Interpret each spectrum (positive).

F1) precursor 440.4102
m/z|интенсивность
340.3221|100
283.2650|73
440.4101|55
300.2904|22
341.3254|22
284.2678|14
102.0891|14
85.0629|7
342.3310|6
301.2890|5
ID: Composition C27H54NO3+; not identified further. This scan alone may not settle the call. tR 7.3 min.

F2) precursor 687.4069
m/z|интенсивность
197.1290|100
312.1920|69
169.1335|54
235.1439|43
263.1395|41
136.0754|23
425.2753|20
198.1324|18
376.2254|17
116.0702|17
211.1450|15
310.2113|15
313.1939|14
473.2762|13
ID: Ion C35H55N6O8+, likely [M+H]+ of C35H54N6O8; structure open. Class: Polypeptides. Confidence 0.87. tR 3.8 min.
Structure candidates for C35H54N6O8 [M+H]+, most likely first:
  CC(C)CC(NC(=O)C(NC(=O)C(N)Cc1ccc(O)cc1)C(C)C)C(=O)N1CCCC1C(=O)NC(C(=O)N1CCCC1C(=O)O)C(C)C (in silico): 0.08
  CCC(C)C(NC(=O)C(NC(=O)C(N)Cc1ccc(O)cc1)C(C)C)C(=O)N1CCCC1C(=O)NC(C(=O)N1CCCC1C(=O)O)C(C)C (in silico): 0.03
  none of these: 0.89
Peak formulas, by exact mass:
  116.0702 C5H10NO2+
  136.0754 C8H10NO+
  169.1335 C9H17N2O+
  197.1290 C10H17N2O2+
  235.1439 C13H19N2O2+
  263.1395 C14H19N2O3+
  310.2113 C16H28N3O3+
  312.1920 C15H26N3O4+
  376.2254 C25H30NO2+
  425.2753 C21H37N4O5+
  473.2762 C25H37N4O5+

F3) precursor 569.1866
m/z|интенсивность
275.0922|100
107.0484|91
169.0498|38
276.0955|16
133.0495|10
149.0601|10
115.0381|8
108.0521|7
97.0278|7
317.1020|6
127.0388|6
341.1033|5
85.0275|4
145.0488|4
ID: Ion C26H33O14+, likely [M+H]+ of C26H32O14; structure open. Class: Flavonoids. Confidence 1.00. tR 3.5 min.
Structure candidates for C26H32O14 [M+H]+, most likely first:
  O=C(CCc1ccc(O)cc1)c1c(O)cc(O)cc1OC1OC(COC2OCC(O)C(O)C2O)C(O)C(O)C1O: 0.30
  Phloretin xylosyl-galactoside, O=C(CCc1ccc(O)cc1)c1c(O)cc(O)cc1OC1OC(CO)C(O)C(O)C1OC1OC(CO)C(O)C1O: 0.04
  none of these: 0.66
Peak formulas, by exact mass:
  85.0275 C4H5O2+
  97.0278 C5H5O2+
  107.0484 C7H7O+
  115.0381 C5H7O3+
  127.0388 C6H7O3+
  133.0495 C5H9O4+
  145.0488 C6H9O4+
  149.0601 C9H9O2+
  169.0498 C8H9O4+
  275.0922 C15H15O5+
  317.1020 C17H17O6+

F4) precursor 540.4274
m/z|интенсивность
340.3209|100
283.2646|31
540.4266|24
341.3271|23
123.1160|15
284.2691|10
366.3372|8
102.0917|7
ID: Ion C31H58NO6+, likely [M+H]+ of C31H57NO6; structure open. Class: Fatty Acyls. Confidence 0.81. tR 7.4 min.
Structure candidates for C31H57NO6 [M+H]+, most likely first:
  CCCCCCCCCCCCCCCC(=O)OCCN1C(C)(C)CC(OC(=O)CCC(=O)O)CC1(C)C (in silico): 0.23
  none of these: 0.77
Peak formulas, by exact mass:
  102.0917 C5H12NO+
  123.1160 C9H15+
  340.3209 C21H42NO2+
  366.3372 C23H44NO2+
  540.4266 precursor

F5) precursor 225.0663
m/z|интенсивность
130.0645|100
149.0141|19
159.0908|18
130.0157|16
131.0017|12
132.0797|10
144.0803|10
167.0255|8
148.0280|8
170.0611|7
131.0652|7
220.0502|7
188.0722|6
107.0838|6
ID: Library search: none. Candidate ion formulas, none certain: C13H9N2O2+ (score 0.14, explains 22%). Small ions: 159.0908 C10H11N2+, 130.0645 C9H8N+. tR 4.2 min.

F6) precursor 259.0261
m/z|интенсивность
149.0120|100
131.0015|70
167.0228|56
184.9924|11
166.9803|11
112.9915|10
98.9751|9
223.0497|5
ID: Reads as metal adduct ion. Confidence 0.82. tR 5.0 min.

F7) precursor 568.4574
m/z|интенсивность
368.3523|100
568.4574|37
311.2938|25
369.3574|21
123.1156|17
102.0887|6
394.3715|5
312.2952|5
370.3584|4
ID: Ion C33H62NO6+, likely [M+H]+ of C33H61NO6; structure open. Confidence 0.85. tR 8.0 min.
Structure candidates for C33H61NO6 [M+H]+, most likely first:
  CCCCCCCCCCCCCCCCCC(=O)OCCN1C(C)(C)CC(OC(=O)CCC(=O)O)CC1(C)C (in silico): 0.21
  none of these: 0.79
Peak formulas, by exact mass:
  311.2938 C20H39O2+
  368.3523 C23H46NO2+
  568.4574 precursor

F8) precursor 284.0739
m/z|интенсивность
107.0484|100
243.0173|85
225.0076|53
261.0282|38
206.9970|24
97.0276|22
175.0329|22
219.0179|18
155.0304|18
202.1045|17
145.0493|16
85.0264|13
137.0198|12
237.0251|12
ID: Reads as metal adduct ion. Confidence 0.55. tR 3.7 min.

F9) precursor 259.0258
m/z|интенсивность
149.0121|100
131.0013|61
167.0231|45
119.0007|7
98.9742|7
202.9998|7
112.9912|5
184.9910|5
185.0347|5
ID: Reads as metal adduct ion. Confidence 0.82. tR 5.5 min.

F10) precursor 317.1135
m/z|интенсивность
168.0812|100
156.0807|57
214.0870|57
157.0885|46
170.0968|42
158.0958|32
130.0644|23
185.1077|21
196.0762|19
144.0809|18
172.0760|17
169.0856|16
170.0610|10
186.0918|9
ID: Probably not a sample metabolite as such: calcium adduct ion, CaC10H21N4O5+. Confidence 0.52. tR 3.9 min.

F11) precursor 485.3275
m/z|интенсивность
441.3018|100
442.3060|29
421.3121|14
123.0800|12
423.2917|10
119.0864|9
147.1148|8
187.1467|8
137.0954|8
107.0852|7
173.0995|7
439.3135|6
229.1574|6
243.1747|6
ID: Composition C30H45O5+; not identified further. This scan alone may not settle the call. tR 5.6 min.

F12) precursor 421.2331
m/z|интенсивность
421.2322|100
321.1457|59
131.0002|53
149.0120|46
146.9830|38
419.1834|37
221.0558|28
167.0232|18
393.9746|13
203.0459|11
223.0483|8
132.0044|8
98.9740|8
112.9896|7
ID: Composition C18H39NaO7P+; not identified further. This scan alone may not settle the call. tR 6.8 min.

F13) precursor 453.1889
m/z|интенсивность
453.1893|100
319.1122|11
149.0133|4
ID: Composition C24H30NaO7+; not identified further. This ion alone may not settle the call. tR 5.5 min.

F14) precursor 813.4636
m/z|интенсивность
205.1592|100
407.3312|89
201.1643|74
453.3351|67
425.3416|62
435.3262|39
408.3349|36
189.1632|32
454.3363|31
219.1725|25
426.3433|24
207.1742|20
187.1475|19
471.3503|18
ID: Tentatively CC1(C)CCC2(C(=O)OC3OC(COC4OC(CO)C(O)C(O)C4O)C(O)C(O)C3O)CCC3(C)C(=CCC4C5(C)CC(O)C(O)C(C)(C)C5CCC43C)C2C1O or a related isomer (C42H68O15, [M+H]+). Class: Prenol lipids. Confidence 0.52. tR 4.1 min.
Peak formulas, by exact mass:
  187.1475 C14H19+
  189.1632 C14H21+
  201.1643 C15H21+
  205.1592 C14H21O+
  207.1742 C14H23O+
  407.3312 C29H43O+
  425.3416 C29H45O2+
  435.3262 C30H43O2+
  453.3351 C30H45O3+

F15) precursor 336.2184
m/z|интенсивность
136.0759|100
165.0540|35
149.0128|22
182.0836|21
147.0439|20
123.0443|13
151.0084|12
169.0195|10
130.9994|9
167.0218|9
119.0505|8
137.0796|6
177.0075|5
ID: Likely C10:0 N-Acyl Tyrosine, CCCCCCCCCC(=O)NC(Cc1ccc(O)cc1)C(=O)O (C19H29NO4, [M+H]+). Class: Carboxylic acids and derivatives. Confidence 0.73. tR 5.6 min.
Structure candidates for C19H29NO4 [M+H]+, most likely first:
  C10:0 N-Acyl Tyrosine, CCCCCCCCCC(=O)NC(Cc1ccc(O)cc1)C(=O)O: 0.73
  none of these: 0.27
Peak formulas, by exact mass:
  123.0443 C7H7O2+
  136.0759 C8H10NO+ tyrosine immonium
  147.0439 C9H7O2+
  165.0540 C9H9O3+

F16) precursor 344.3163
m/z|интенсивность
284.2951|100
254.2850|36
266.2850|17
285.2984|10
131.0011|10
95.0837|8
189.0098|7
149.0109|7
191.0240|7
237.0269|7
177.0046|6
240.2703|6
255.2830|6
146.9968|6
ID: Ion formula probably C20H42NO3+. This spectrum alone may not be enough to confirm it. Confidence 0.54. tR 6.7 min.
Structure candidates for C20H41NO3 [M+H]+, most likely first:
  N,N-bis(2-hydroxyethyl)hexadecanamide, CCCCCCCCCCCCCCCC(=O)N(CCO)CCO: 0.10
  none of these: 0.90
Peak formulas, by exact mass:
  284.2951 C18H38NO+

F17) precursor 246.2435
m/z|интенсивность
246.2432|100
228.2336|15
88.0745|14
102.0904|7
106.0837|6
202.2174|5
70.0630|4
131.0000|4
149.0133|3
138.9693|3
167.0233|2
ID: Composition C14H32NO2+; not identified further. This scan alone may not settle the call. tR 4.5 min.

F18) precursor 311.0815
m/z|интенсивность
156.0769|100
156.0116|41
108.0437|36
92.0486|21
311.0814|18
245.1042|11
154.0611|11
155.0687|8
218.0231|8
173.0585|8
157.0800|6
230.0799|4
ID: Likely Sulfadimethoxine, COc1cc(NS(=O)(=O)c2ccc(N)cc2)nc(OC)n1 (C12H14N4O4S, [M+H]+). Class: Benzene and substituted derivatives. Confidence 0.79. tR 3.9 min.
Structure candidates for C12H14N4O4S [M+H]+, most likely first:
  Sulfadimethoxine, COc1cc(NS(=O)(=O)c2ccc(N)cc2)nc(OC)n1: 0.79
  sulphamoprine, COc1cc(OC)nc(NS(=O)(=O)c2ccc(N)cc2)n1: 0.09
  Sulfadoxine, COc1ncnc(NS(=O)(=O)c2ccc(N)cc2)c1OC: 0.05
  none of these: 0.07
Peak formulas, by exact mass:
  92.0486 C6H6N+
  108.0437 C6H6NO+
  154.0611 C6H8N3O2+
  156.0116 C6H6NO2S+
  156.0769 C6H10N3O2+
  218.0231 C6H8N3O4S+
  311.0814 precursor

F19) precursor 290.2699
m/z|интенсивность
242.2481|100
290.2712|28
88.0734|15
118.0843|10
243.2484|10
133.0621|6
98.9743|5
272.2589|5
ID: Ion formula probably C16H36NO3+. This scan alone may not settle the call. Confidence 0.71. tR 5.3 min.
Peak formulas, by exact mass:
  242.2481 C15H32NO+
  272.2589 C16H34NO2+
  290.2712 precursor

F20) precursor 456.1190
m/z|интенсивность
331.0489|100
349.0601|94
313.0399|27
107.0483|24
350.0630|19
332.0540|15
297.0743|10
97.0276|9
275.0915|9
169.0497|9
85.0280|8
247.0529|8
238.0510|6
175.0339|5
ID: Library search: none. Formula: undetermined. Small ions: 85.0280 C4H5O2+. tR 3.6 min.

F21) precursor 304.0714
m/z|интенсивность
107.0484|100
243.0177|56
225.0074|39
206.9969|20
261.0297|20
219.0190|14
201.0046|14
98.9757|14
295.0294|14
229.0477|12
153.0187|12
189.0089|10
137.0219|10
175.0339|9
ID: Probably not a sample metabolite as such: calcium adduct ion, CaC10H18NO7+. Confidence 0.62. tR 3.5 min.

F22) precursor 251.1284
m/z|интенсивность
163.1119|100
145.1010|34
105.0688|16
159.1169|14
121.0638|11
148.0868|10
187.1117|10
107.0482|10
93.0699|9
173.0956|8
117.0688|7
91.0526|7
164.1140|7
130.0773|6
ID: Ion C14H19O4+, likely [M+H]+ of C14H18O4; structure open. Confidence 0.74. tR 3.6 min.
Peak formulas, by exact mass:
  93.0699 C7H9+
  105.0688 C8H9+
  107.0482 C7H7O+
  117.0688 C9H9+
  121.0638 C8H9O+
  145.1010 C11H13+
  159.1169 C12H15+
  163.1119 C11H15O+
  173.0956 C12H13O+
  187.1117 C13H15O+

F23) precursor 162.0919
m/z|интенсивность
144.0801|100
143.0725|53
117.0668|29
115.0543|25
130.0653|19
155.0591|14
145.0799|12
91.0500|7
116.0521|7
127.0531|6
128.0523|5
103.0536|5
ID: Likely Indole-3-ethanol, OCCc1c[nH]c2ccccc12 (C10H11NO, [M+H]+). Class: Indoles and derivatives. Confidence 0.77. tR 3.4 min.
Structure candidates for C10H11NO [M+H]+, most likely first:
  Indole-3-ethanol, OCCc1c[nH]c2ccccc12: 0.77
  none of these: 0.23
Peak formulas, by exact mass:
  103.0536 C8H7+
  115.0543 C9H7+
  127.0531 C10H7+
  130.0653 C9H8N+ indolylmethyl (quinolinium)
  143.0725 C10H9N+•
  144.0801 C10H10N+

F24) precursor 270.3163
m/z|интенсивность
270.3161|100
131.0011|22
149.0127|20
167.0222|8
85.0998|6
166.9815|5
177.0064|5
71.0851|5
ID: Composition C18H40N+; not identified further. tR 7.3 min.

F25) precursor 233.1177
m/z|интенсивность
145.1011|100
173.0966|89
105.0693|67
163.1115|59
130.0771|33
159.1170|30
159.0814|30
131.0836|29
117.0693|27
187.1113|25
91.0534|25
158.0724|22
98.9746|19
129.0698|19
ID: Ion C14H17O3+, likely [M+H]+ of C14H16O3; structure open. Confidence 0.78. tR 3.6 min.
Peak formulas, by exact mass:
  91.0534 C7H7+
  105.0693 C8H9+
  117.0693 C9H9+
  129.0698 C10H9+
  130.0771 C10H10+•
  145.1011 C11H13+
  158.0724 C11H10O+•
  159.1170 C12H15+
  163.1115 C11H15O+
  173.0966 C12H13O+
  187.1113 C13H15O+

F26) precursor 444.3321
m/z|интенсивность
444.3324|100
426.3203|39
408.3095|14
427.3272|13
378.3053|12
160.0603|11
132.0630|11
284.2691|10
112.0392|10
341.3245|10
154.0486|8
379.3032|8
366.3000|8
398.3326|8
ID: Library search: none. Candidate ion formulas, none certain: C24H46NO6+ (score 0.93, explains 42%). If right, neutral C24H45NO6, [M+H]+. Under C24H46NO6+: peaks explained: 426.3203 C24H44NO5+, 408.3095 C24H42NO4+, 379.3032 C20H43O6+, 366.3000 C22H40NO3+, 160.0603 C6H10NO4+, 154.0486 C7H8NO3+, 112.0392 C5H6NO2+. Mass differences fit H2O to 426.3203, 2 H2O to 408.3095. tR 7.3 min.

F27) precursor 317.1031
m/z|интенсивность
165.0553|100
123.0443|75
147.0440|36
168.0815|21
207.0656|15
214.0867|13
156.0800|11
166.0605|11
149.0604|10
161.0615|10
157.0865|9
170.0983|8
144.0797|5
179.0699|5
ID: Ion C17H17O6+, likely [M+H]+ of C17H16O6; structure open. Confidence 0.76. tR 3.9 min.
Peak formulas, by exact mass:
  123.0443 C7H7O2+
  147.0440 C9H7O2+
  149.0604 C9H9O2+
  165.0553 C9H9O3+
  179.0699 C10H11O3+
  207.0656 C11H11O4+

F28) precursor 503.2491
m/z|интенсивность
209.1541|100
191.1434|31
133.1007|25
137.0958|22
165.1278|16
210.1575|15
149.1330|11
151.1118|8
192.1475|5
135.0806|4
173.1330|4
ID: Tentatively CC1=C(C=CC(C)OC2OC(COC3OCC(O)C(O)C3O)C(O)C(O)C2O)C(C)(C)CC(=O)C1 or a related isomer (C24H38O11, [M+H]+). Class: Fatty Acyls. Confidence 0.51. tR 3.4 min.
Structure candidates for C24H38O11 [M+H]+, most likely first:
  CC1=C(C=CC(C)OC2OC(COC3OCC(O)C(O)C3O)C(O)C(O)C2O)C(C)(C)CC(=O)C1: 0.25
  CC1=CC(=O)CC(C)(C)C1C=CC(C)OC1OC(COC2OC(CO)C(O)C2O)C(O)C(O)C1O: 0.07
  CC1=C(C=CC(C)OC2OC(CO)C(O)C(O)C2OC2OCC(O)(CO)C2O)C(C)(C)CC(=O)C1: 0.05
  3-Oxo-alpha-ionol 9-[apiosyl-(1->6)-glucoside], CC1=CC(=O)CC(C)(C)C1C=CC(C)OC1OC(COC2OCC(O)(CO)C2O)C(O)C(O)C1O: 0.03
  none of these: 0.60
Peak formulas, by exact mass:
  133.1007 C10H13+
  135.0806 C9H11O+
  137.0958 C9H13O+
  149.1330 C11H17+
  151.1118 C10H15O+
  165.1278 C11H17O+
  173.1330 C13H17+
  191.1434 C13H19O+
  209.1541 C13H21O2+

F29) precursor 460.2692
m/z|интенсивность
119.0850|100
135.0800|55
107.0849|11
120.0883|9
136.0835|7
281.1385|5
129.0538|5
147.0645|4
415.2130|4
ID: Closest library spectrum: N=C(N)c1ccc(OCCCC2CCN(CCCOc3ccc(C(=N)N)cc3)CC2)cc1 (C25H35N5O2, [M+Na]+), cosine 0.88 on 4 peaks; too weak to name it. Formula: undetermined. Small ions: 135.0800 C9H11O+, 119.0850 C9H11+, 107.0849 C8H11+. tR 5.8 min.

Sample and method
Source given for the study: food metagenome
Mass spectrometer: maXis
Latitude and longitude as deposited: 33.03 N, 116.58 W
Extract: methanol
Material: particulate matter from fermenting juice
Method: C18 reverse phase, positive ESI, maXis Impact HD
Strain: apple variety Newtown Pippen
Time: day 16 of fermentation
Title: GFOP - Food - Plate1-26;28
